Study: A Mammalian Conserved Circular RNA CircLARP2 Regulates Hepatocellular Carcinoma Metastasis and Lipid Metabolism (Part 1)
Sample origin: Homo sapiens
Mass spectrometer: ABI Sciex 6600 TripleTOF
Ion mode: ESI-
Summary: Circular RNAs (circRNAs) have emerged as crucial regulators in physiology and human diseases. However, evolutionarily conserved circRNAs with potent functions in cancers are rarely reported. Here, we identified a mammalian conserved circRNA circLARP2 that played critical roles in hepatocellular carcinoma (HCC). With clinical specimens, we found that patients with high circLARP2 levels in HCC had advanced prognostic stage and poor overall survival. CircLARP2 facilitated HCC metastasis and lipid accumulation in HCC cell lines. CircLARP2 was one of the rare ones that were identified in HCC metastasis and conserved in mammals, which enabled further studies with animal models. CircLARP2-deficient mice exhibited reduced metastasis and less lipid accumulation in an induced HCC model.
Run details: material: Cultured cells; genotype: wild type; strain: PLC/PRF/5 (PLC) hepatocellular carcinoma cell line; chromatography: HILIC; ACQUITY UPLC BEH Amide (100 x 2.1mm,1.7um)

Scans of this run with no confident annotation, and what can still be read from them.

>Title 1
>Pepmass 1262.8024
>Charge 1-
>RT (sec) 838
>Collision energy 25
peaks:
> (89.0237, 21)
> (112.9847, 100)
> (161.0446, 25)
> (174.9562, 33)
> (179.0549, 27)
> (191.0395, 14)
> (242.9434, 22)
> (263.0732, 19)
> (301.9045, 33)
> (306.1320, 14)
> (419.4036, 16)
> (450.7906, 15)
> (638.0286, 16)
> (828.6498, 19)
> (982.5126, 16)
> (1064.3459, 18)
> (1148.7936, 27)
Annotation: Tentative composition C63H117NNaO22-. This ion alone may not settle the call.

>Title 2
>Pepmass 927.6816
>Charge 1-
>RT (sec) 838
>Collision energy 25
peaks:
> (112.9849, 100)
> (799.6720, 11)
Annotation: The ion is C49H97N2NaO10P-. This ion alone may not settle the call.

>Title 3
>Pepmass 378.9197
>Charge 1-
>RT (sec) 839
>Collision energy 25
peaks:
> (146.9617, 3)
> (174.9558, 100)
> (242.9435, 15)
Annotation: Likely inorganic or metal-containing ion.

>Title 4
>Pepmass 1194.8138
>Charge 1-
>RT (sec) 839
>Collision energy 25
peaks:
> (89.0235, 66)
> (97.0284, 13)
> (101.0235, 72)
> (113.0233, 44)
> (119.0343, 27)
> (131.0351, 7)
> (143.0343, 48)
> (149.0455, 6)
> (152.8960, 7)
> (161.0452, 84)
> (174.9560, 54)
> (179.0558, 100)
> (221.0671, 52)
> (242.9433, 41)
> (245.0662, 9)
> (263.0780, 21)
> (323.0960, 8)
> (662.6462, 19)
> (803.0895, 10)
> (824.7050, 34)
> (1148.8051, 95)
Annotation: Tentative composition C62H116NO20-. This scan alone may not settle the call.

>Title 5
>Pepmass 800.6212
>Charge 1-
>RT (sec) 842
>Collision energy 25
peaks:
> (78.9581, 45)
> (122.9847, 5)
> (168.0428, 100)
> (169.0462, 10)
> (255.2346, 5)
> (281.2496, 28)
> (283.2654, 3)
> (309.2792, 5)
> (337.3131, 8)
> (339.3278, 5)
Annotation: Probably PE 40:1, C45H88NO8P, as [M-H]-. This scan alone may not settle the call. The spectrum may be mixed.
Annotated peaks: 339.3278 C22H43O2- | 337.3131 C22H41O2- | 281.2496 C18H33O2- | 255.2346 C16H31O2- | 168.0428 C4H11NO4P- | 122.9847 C2H4O4P-

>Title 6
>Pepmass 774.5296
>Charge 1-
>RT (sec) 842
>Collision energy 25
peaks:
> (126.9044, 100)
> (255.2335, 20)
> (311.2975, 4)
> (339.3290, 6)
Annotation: Tentative composition C41H77NO10P-. This scan alone may not settle the call. Much of the strong signal is not assigned to this ion.

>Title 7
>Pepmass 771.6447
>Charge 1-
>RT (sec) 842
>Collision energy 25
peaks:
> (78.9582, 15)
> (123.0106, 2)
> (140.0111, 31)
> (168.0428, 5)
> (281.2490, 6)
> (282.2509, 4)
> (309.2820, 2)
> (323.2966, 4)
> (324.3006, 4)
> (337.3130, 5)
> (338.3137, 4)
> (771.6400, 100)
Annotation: Tentative composition C44H88N2O6P-.

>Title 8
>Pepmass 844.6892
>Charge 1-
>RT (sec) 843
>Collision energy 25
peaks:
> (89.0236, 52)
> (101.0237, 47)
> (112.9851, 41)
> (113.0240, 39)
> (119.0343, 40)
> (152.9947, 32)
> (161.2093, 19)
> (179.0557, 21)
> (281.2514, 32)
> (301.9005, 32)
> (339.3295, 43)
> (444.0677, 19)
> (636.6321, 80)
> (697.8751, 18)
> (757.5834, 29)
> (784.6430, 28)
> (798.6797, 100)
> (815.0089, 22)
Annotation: The ion is C48H94NO10-.

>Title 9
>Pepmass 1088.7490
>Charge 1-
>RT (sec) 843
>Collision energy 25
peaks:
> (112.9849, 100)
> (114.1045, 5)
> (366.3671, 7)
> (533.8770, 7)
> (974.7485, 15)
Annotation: The ion is C56H105F3NO15-. This ion alone may not settle the call.

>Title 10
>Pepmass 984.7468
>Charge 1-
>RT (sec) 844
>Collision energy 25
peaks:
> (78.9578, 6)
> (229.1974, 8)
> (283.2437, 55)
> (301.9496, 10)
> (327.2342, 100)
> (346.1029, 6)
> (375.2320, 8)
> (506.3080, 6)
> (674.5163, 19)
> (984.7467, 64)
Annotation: Ion C59H103NO8P-, likely [M-H]- of C59H104NO8P; structure open. Class: Glycerophospholipids.
Annotated peaks: 984.7467 C59H103NO8P- (precursor) | 506.3080 C35H40NO2- | 375.2320 C19H36O5P- | 327.2342 C22H31O2- | 283.2437 C21H31- | 229.1974 C17H25-
Structure candidates for C59H104NO8P [M-H]-, most likely first: CCC=CCC=CCC=CCC=CCC=CCC=CCCC(=O)OC(COC=CCCCCCCCCCCCCCC)COP(=O)(O)OCCNC(=O)CCCCCCCCCCCCCCC: 0.30 | CCC=CCC=CCC=CCC=CCC=CCC=CCCC(=O)OC(COC=CCCCCCCCCCCCCCCCC)COP(=O)(O)OCCNC(=O)CCCCCCCCCCCCC: 0.19 | CCC=CCC=CCC=CCC=CCC=CCC=CCCC(=O)OC(COCCCCCCCCCCCCCC)COP(=O)(O)OCCNC(=O)CCCCCCCC=CCCCCCCCC: 0.03 | not listed: 0.48

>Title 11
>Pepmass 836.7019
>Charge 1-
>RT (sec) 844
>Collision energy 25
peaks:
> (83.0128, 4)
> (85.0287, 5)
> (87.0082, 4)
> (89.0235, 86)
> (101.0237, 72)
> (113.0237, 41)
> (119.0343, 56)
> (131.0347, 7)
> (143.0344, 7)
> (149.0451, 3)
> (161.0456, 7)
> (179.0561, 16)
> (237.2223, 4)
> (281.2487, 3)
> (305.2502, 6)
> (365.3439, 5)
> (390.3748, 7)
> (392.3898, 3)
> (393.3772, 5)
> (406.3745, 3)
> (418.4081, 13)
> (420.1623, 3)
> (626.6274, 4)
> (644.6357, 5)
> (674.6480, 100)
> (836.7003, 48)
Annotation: Ion C50H94NO8-, likely [M-H]- of C50H95NO8; structure open.

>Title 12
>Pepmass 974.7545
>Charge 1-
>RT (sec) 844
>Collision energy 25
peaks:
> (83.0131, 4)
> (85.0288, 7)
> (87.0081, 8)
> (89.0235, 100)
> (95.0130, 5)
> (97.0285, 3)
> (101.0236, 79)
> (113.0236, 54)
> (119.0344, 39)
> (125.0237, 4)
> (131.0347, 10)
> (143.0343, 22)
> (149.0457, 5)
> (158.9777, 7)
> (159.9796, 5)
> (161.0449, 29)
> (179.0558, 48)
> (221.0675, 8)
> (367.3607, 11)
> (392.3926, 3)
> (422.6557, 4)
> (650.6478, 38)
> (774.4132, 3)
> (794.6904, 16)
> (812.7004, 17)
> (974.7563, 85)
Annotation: The ion is C54H104NO13-.

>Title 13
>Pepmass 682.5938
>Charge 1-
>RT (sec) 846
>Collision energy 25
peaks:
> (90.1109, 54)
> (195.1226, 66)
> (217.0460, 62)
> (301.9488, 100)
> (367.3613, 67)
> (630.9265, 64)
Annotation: The ion is C42H81ClNO3-. This ion alone may not settle the call. Much of the strong signal is not assigned to this ion.

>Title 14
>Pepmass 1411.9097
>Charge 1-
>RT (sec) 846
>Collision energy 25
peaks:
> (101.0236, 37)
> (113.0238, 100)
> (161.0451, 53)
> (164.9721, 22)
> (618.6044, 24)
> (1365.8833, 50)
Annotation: Ion C71H131N2O25-, likely [M+HCOO]- of C70H130N2O23; structure open.
Annotated peaks: 161.0451 C6H9O5- | 113.0238 C5H5O3-
Structure candidates for C70H130N2O23 [M+HCOO]-, most likely first: Gb4Cer d18:1/26:0, CCCCCCCCCCCCCC=CC(O)C(COC1OC(CO)C(OC2OC(CO)C(OC3OC(CO)C(O)C(OC4OC(CO)C(O)C(O)C4NC(C)=O)C3O)C(O)C2O)C(O)C1O)NC(=O)CCCCCCCCCCCCCCCCCCCCCCCCC: 0.09 | GA1 d18:0/30:0, CCCCCCCCC=CCCCCCCCCCCCCCCCC(=O)NC(COC1OC(CO)C(OC2OC(CO)C(OC3OC(CO)C(O)C(OC4OC(CO)C(O)C(O)C4O)C3NC(C)=O)C(O)C2O)C(O)C1O)C(O)CCCCCCCCCCCCCCC: 0.03 | Gb4Cer d18:0/26:1, CCCCCCCCC=CCCCCCCCCCCCCCCCC(=O)NC(COC1OC(CO)C(OC2OC(CO)C(OC3OC(CO)C(O)C(OC4OC(CO)C(O)C(O)C4NC(C)=O)C3O)C(O)C2O)C(O)C1O)C(O)CCCCCCCCCCCCCCC: 0.03 | not listed: 0.85

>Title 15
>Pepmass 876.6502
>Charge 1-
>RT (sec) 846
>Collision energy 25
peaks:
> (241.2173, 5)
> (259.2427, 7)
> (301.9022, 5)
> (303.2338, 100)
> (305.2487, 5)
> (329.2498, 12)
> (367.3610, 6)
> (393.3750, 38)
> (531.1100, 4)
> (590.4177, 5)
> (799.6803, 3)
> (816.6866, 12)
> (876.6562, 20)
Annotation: Tentative composition C49H92NNaO8P-. This ion alone may not settle the call.
Annotated peaks: 876.6562 C49H92NNaO8P- (precursor) | 590.4177 C29H62NNaO7P- | 393.3750 C26H49O2- | 329.2498 C22H33O2- | 305.2487 C20H33O2- | 303.2338 C20H31O2- | 241.2173 C15H29O2-

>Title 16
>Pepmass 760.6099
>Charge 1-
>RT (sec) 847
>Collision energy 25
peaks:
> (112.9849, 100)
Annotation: The ion is C44H83NNaO7-. This ion alone may not settle the call.

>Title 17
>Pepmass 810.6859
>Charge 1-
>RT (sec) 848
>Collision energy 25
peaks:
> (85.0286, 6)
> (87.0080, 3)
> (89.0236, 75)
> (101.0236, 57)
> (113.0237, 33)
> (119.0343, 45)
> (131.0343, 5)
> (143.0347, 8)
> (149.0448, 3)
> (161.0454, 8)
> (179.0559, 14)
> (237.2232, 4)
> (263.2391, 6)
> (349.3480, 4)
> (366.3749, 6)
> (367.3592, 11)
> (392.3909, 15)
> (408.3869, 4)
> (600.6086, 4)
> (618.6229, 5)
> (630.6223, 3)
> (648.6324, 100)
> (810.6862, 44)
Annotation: Lipid HexCer 42:1;O2 (C48H93NO8, [M-H]-); chains and positions are not fixed.

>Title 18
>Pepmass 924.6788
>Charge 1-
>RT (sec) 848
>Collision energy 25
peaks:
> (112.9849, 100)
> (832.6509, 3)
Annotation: The ion is C50H93F3NO10-. This ion alone may not settle the call.

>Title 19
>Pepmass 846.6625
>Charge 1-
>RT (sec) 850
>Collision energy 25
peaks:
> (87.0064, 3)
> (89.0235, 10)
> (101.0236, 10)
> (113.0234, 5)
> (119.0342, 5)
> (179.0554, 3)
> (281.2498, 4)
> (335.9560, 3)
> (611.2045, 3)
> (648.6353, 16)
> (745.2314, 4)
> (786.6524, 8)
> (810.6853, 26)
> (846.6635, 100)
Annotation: Ion C48H93ClNO8-, likely [M+Cl]- of C48H93NO8; structure open.
Annotated peaks: 846.6635 C48H93ClNO8- (precursor) | 810.6853 C48H92NO8- loss of HCl | 281.2498 C18H33O2-
